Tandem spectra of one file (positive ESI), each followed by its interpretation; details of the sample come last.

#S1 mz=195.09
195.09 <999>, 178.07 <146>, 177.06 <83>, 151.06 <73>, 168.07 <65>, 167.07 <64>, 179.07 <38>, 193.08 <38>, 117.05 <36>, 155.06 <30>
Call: Ion formula C13H11N2+; adduct and structure open. RT 285 s.

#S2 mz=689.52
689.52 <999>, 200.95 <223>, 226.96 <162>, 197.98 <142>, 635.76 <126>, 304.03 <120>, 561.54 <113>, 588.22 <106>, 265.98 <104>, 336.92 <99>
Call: Reads as inorganic or metal-containing ion. RT 756 s.

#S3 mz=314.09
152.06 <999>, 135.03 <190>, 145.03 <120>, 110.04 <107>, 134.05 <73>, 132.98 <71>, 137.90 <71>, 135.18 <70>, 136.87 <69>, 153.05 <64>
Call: Tentative composition C11H16N5O4S+. A better scan would help confirm this. RT 245 s.

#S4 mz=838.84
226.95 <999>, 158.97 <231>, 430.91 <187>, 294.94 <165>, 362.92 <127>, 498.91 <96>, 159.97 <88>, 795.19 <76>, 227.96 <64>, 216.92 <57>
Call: Reads as salt cluster ion (C12H8O20F6Na11+). A better scan would help confirm this. RT 814 s.

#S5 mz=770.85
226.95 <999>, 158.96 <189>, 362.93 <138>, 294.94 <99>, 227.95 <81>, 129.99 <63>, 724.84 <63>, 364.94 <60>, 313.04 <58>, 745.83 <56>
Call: Reads as salt cluster ion (C11H7O18F6Na10+). A better scan would help confirm this. RT 836 s.

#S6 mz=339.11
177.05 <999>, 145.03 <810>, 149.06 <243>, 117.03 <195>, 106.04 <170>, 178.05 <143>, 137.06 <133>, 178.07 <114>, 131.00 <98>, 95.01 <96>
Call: Likely formula C16H18O8 ([M+H]+, ion C16H19O8+). RT 374 s.

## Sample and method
Species: Psychotria gracilenta
Mass spectrometer: impact
Preparation in this study: Plant extracts analysed at 10x, 20x or 100x dilution by LC-MS/MS on a Bruker impact QTOF.
Material: plant extract
Dose: 100x dilution
Data set: Psychotria Plant Extracts
Repository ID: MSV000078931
